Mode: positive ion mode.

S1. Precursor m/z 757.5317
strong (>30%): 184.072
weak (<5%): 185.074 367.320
A weak lead: SM 39:9;O2, C44H73N2O6P, [M+H]+. RT = 9.9 min.
Fragment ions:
367.320 = C23H43O3+
184.072 = C5H15NO4P+

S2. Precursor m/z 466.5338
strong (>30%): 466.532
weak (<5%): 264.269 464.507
Best ion formula, uncertain: C32H68N+. A better scan would help confirm this. RT = 10.0 min

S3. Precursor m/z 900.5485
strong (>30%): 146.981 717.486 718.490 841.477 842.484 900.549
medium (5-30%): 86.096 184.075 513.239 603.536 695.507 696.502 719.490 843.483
Likely the lipid PC 44:12 (C52H80NO8P, [M+Na]+). RT = 10.3 min.
Fragment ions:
900.549 = C52H80NNaO8P+ (precursor)
842.484 = C49H72NaO8P+•
841.477 = C49H71NaO8P+ (loss of C3H9N)
513.239 = C29H38O6P+
184.075 = C12H10NO+
146.981 = C2H5NaO4P+
86.096 = C5H12N+

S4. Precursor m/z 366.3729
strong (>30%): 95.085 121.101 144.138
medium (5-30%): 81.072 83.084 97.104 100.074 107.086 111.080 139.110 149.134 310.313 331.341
C24H48NO+; most likely C24H47NO as [M+H]+. No structure assigned. A better scan would help confirm this. RT = 10.3 min.
Fragment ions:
144.138 = C8H18NO+
121.101 = C9H13+
111.080 = C7H11O+
107.086 = C8H11+
95.085 = C7H11+

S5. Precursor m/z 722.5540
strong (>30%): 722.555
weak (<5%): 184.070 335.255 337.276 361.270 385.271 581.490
Likely the lipid HexCer 34:1;O2 (C40H77NO8, [M+Na]+). Another ion of the same compound would help confirm this. RT = 10.5 min.
Fragment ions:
722.555 = C40H77NNaO8+ (precursor)
361.270 = C21H38NaO3+
337.276 = C24H35N+•
335.255 = C19H36NaO3+

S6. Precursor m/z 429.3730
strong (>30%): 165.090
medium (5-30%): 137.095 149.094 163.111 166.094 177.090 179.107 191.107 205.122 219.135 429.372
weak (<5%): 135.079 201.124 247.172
C29H49O2+; most likely C29H48O2 as [M+H]+. No structure assigned. Class: Prenol lipids. RT = 10.7 min.
Fragment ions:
429.372 = C29H49O2+ (precursor)
205.122 = C13H17O2+
191.107 = C12H15O2+
179.107 = C11H15O2+
177.090 = C11H13O2+
165.090 = C10H13O2+
163.111 = C11H15O+
137.095 = C9H13O+
Possible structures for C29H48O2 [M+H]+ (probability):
C=C(C)CCCC(C)CCCC(C)CCCC1(C)CCc2c(C)c(O)c(C)c(C)c2O1, p=30%
C=C(C)C(CCC(C)CCCC(C)C)CCC1(C)CCc2c(C)c(O)c(C)c(C)c2O1, p=3%
other, p=67%

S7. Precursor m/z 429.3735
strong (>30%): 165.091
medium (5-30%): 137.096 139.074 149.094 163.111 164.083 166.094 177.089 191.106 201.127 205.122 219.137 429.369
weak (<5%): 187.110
C29H49O2+; most likely C29H48O2 as [M+H]+. No structure assigned. Class: Prenol lipids. RT = 11.2 min.
Fragment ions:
429.369 = C29H49O2+ (precursor)
219.137 = C14H19O2+
205.122 = C13H17O2+
201.127 = C14H17O+
191.106 = C12H15O2+
165.091 = C10H13O2+
164.083 = C10H12O2+•
163.111 = C11H15O+
137.096 = C9H13O+
Possible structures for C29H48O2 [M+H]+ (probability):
C=C(C)CCCC(C)CCCC(C)CCCC1(C)CCc2c(C)c(O)c(C)c(C)c2O1, p=30%
C=C(C)C(CCC(C)CCCC(C)C)CCC1(C)CCc2c(C)c(O)c(C)c(C)c2O1, p=3%
other, p=67%

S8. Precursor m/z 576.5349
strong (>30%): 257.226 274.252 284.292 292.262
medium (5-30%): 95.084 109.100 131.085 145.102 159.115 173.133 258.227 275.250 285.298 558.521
Likely the lipid Cer 37:3;O2 (C37H69NO3, [M+H]+). A better scan would help confirm this. RT = 11.5 min.
Fragment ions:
558.521 = C37H68NO2+ (loss of H2O)
292.262 = C19H34NO+
274.252 = C19H32N+
257.226 = C19H29+
173.133 = C13H17+
145.102 = C11H13+
131.085 = C10H11+
109.100 = C8H13+

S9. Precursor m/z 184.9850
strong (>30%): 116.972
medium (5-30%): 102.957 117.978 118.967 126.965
Likely inorganic or metal-containing ion. RT = 11.6 min

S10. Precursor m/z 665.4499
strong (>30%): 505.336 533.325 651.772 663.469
Best ion formula, uncertain: C42H64O4P+. What was isolated is the M+2 isotope of that ion. RT = 11.7 min

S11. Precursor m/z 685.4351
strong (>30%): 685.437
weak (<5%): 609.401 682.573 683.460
Best ion formula, uncertain: C42H63NaO4P+. Another ion of the same compound would help confirm this. RT = 11.8 min

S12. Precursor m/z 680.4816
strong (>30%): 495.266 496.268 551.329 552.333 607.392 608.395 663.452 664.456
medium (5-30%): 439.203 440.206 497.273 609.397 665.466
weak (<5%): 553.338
[M+NH4]+ of C42H63O4P, probably Tris(2,4-di-tert-butylphenyl)phosphate, CC(C)(C)c1ccc(OP(=O)(Oc2ccc(C(C)(C)C)cc2C(C)(C)C)Oc2ccc(C(C)(C)C)cc2C(C)(C)C)c(C(C)(C)C)c1. Class: Organic phosphoric acids and derivatives. RT = 11.8 min.
Fragment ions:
663.452 = C42H64O4P+ (loss of NH3)
607.392 = C38H56O4P+ (loss of C4H11N)
551.329 = C34H48O4P+ (loss of C8H19N)
495.266 = C30H40O4P+ (loss of C12H27N)
439.203 = C26H32O4P+
Possible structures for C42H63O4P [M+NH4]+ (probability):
Tris(2,4-di-tert-butylphenyl)phosphate, CC(C)(C)c1ccc(OP(=O)(Oc2ccc(C(C)(C)C)cc2C(C)(C)C)Oc2ccc(C(C)(C)C)cc2C(C)(C)C)c(C(C)(C)C)c1, p=80%
other, p=20%

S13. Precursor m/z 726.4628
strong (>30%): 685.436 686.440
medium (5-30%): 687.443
Candidate ion formulas, none certain: C35H68NO14+ (score 0.25, explains 72%). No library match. RT = 11.8 min

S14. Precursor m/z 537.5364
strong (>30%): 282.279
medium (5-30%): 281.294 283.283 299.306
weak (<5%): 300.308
Tentatively N-[2-(hexadecanoylamino)ethyl]hexadecanamide, CCCCCCCCCCCCCCCC(=O)NCCNC(=O)CCCCCCCCCCCCCCC or a related isomer (C34H68N2O2, [M+H]+). Class: Fatty Acyls. RT = 12.0 min.
Fragment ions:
299.306 = C18H39N2O+
282.279 = C18H36NO+
281.294 = C18H37N2+
Possible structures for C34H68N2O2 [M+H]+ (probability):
N-[2-(hexadecanoylamino)ethyl]hexadecanamide, CCCCCCCCCCCCCCCC(=O)NCCNC(=O)CCCCCCCCCCCCCCC, p=68%
other, p=32%

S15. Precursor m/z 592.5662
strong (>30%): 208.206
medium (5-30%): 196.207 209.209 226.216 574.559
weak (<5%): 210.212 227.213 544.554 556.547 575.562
A weak lead: Cer 38:2;O2, C38H73NO3, [M+H]+. RT = 12.1 min.
Fragment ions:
226.216 = C14H28NO+
208.206 = C14H26N+

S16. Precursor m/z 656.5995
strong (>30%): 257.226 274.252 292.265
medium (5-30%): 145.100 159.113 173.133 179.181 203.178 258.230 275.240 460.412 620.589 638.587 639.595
Losses from the precursor: H2O to 638.587. Low-mass fragments fit 173.133 C13H17+. No formula scored well. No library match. RT = 12.3 min

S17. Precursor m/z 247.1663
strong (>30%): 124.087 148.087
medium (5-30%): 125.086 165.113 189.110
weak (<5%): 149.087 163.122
Best ion formula, uncertain: C12H19N6+. RT = 13.1 min.
Fragment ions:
165.113 = C8H13N4+ (loss of C4H6N2)
163.122 = C10H15N2+ (loss of C2H4N4)
148.087 = C8H10N3+ (loss of C4H9N3)
124.087 = C6H10N3+ (loss of C6H9N3)

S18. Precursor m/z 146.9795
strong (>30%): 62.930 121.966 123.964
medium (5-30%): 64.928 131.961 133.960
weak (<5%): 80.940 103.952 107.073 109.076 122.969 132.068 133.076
Likely inorganic or metal-containing ion. RT = 13.1 min

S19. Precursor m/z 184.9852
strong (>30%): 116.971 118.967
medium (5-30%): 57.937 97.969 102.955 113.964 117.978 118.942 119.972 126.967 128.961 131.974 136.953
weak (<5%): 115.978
Likely inorganic or metal-containing ion. RT = 13.2 min

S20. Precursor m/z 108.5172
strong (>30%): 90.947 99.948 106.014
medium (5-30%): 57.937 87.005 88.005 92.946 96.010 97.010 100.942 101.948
Likely inorganic or metal-containing ion. A better scan would help confirm this. RT = 13.2 min

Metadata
Source given for the study: food metagenome
Instrument: maXis
Study design: A broad survey of food and beverage samples (plant, animal, fungal, complex foods and drinks) profiled by untargeted LC-MS/MS after a standard ethanol extraction. The design is a reference catalogue of many food types rather than a controlled intervention.
Material: Trout_raw
Method: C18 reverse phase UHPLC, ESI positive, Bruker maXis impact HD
Setting: solid material, frozen
Extract: ethanol-water (19:1)
Title: GFOP - Food - Beverage - Data set 1
